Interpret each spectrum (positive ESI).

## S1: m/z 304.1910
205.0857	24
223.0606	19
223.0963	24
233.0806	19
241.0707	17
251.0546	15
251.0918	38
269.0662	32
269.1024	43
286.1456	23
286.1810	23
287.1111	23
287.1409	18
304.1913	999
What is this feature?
Best ion formula, uncertain: C18H26NO3+. RT = 44 s.
Peak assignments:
- 304.1913 = C18H26NO3+ precursor
- 286.1810 = C18H24NO2+ loss of H2O
- 205.0857 = C12H13O3+ loss of C6H13N

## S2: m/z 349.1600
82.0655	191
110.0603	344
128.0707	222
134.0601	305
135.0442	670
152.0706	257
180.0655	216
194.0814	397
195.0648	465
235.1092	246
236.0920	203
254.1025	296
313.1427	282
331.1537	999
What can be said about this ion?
Ion C14H25N2O8+, likely [M+H]+ of C14H24N2O8; structure open. RT = 58 s.
Peak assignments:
- 254.1025 = C12H16NO5+ loss of C2H9NO3
- 236.0920 = C12H14NO4+ loss of C2H11NO4
- 180.0655 = C9H10NO3+ loss of C5H15NO5
- 152.0706 = C8H10NO2+ loss of C6H15NO6
- 135.0442 = C8H7O2+
- 134.0601 = C8H8NO+
- 128.0707 = C6H10NO2+
- 110.0603 = C6H8NO+
- 82.0655 = C5H8N+

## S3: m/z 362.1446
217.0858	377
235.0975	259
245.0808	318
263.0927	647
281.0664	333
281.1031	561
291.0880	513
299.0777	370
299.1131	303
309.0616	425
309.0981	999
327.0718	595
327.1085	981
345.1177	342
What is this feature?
Best ion formula, uncertain: C15H24NO9+. Another ion of the same compound would help confirm this. RT = 89 s.
Peak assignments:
- 345.1177 = C15H21O9+ loss of NH3
- 327.1085 = C15H19O8+ loss of H2O + NH3
- 309.0981 = C15H17O7+ loss of 2 H2O + NH3
- 299.1131 = C14H19O7+ loss of CH5NO2
- 281.1031 = C14H17O6+ loss of CH7NO3
- 281.0664 = C13H13O7+ loss of C2H11NO2
- 245.0808 = C14H13O4+ loss of CH11NO5
- 235.0975 = C13H15O4+ loss of C2H9NO5
- 217.0858 = C13H13O3+ loss of C2H11NO6

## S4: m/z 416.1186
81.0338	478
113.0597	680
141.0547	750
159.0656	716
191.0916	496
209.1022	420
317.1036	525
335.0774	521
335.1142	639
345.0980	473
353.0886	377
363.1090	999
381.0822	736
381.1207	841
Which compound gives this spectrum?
Ion C17H22NO11+, likely [M+NH4]+ of C17H18O11; structure open. RT = 89 s.
Peak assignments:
- 381.0822 = C17H17O10+ loss of H2O + NH3
- 335.0774 = C16H15O8+ loss of CH7NO3
- 209.1022 = C8H17O6+
- 191.0916 = C8H15O5+
- 159.0656 = C7H11O4+
- 141.0547 = C7H9O3+
- 113.0597 = C6H9O2+
- 81.0338 = C5H5O+

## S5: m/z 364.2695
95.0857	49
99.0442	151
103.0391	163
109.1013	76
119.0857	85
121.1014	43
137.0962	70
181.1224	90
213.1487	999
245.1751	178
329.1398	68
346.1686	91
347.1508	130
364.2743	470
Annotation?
Composition C18H38NO6+; not identified further. A better scan would help confirm this. Much of the strong signal is not assigned to this ion. RT = 327 s

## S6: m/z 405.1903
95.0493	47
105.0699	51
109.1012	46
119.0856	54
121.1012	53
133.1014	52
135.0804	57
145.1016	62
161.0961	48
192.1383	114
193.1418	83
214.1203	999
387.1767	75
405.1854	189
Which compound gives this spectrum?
Best ion formula, uncertain: C22H29O7+. RT = 475 s.
Peak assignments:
- 161.0961 = C11H13O+
- 145.1016 = C11H13+
- 135.0804 = C9H11O+
- 133.1014 = C10H13+
- 121.1012 = C9H13+
- 119.0856 = C9H11+
- 109.1012 = C8H13+
- 105.0699 = C8H9+
- 95.0493 = C6H7O+

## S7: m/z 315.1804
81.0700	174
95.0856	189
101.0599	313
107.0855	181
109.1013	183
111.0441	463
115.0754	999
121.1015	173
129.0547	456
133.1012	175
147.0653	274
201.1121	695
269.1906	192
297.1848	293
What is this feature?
Best ion formula, uncertain: C16H27O6+. RT = 552 s.
Peak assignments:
- 201.1121 = C10H17O4+ loss of C6H10O2
- 147.0653 = C6H11O4+ loss of C10H16O2
- 133.1012 = C10H13+ loss of C6H14O6
- 129.0547 = C6H9O3+ loss of C10H18O3
- 121.1015 = C9H13+ loss of C7H14O6
- 115.0754 = C6H11O2+
- 111.0441 = C6H7O2+
- 109.1013 = C8H13+
- 107.0855 = C8H11+
- 101.0599 = C5H9O2+
- 95.0856 = C7H11+
- 81.0700 = C6H9+

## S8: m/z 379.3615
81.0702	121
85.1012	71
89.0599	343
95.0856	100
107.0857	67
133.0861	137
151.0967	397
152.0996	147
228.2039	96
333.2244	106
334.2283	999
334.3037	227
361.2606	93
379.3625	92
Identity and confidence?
Best ion formula, uncertain: C21H48NO4+. The selected precursor is its M+1 isotope peak. RT = 661 s

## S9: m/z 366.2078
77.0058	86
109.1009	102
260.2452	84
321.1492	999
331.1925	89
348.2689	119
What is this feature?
Mass differences fit C2H7N to 321.1492. By mass alone: 109.1009 C8H13+. No formula scored well. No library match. RT = 709 s

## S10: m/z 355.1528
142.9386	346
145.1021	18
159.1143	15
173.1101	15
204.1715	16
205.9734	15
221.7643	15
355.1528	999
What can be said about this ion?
Best ion formula, uncertain: C21H23O5+. May be an in-source fragment. RT = 766 s

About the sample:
Source given for the study: environmental samples
Acquired on: Q Exactive
Study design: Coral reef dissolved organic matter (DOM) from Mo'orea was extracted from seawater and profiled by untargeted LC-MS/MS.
Run details: setting: coral reef, Mo'orea; material: seawater DOM (PPL extract); method: Q Exactive LC-MS/MS, PPL extract
Project: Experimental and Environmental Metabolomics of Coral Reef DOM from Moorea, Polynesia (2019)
